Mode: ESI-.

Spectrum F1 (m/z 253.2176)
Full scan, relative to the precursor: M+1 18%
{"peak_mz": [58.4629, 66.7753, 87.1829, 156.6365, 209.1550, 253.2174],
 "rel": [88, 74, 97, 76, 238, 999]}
The ion is C16H29O2-. This scan alone may not settle the call. Retention 5.7 min. CE 77.

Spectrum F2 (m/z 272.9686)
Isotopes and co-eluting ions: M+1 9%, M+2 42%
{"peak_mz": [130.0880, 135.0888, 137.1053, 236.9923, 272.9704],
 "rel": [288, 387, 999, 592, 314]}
Ion formula probably C7H9Cl2N2O3S-. What was isolated is the M+2 isotope of that ion. Retention 5.7 min. CE 77.

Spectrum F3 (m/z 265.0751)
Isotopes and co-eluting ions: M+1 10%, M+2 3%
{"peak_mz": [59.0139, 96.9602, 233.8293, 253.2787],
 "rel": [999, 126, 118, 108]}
Ion formula probably C10H17O6S-. Estimated probability 0.78. Retention 5.7 min. CE 77.
Peaks:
96.9602 = HO4S-
59.0139 = C2H3O2-

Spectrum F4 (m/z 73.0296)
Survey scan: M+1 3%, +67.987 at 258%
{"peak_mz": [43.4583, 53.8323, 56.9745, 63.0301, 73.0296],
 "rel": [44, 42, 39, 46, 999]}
Ion formula probably C3H5O2-. This scan alone may not settle the call. Retention 5.7 min. CE 77.

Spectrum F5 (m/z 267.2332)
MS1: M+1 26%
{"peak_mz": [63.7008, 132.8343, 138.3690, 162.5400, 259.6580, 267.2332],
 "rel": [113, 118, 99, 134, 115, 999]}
Ion formula probably C17H31O2-. This scan alone may not settle the call. Retention 5.7 min. CE 77.

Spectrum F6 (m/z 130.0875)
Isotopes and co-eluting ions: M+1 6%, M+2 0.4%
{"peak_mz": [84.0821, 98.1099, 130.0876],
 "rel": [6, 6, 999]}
The ion is C6H12NO2-. This scan alone may not settle the call. Estimated probability 0.95. Retention 5.7 min. CE 77.
Peaks:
130.0876 = C6H12NO2- (precursor)
84.0821 = C5H10N- loss of CH2O2

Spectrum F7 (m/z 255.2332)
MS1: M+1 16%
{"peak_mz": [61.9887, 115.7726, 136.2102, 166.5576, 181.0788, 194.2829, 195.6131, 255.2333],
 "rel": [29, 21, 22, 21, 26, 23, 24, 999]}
The ion is C16H31O2-. This scan alone may not settle the call. Retention 5.7 min. CE 77.

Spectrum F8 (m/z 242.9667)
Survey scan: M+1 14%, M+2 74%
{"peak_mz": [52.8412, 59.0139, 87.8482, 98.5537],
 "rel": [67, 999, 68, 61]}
Ion formula probably C9H8BrO3-. This scan alone may not settle the call. Estimated probability 0.70. Retention 5.7 min. CE 77.
Peaks:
59.0139 = C2H3O2-
Ranked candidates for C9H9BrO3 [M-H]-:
(3-bromo-4-hydroxyphenyl)methyl acetate, CC(=O)OCc1ccc(O)c(Br)c1 0.14
other 0.86

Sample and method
Mass spectrometer: Thermo Orbitrap Exploris 240
Run type: pooled QC
Sample metadata: material: Bacterial cells
Dataset: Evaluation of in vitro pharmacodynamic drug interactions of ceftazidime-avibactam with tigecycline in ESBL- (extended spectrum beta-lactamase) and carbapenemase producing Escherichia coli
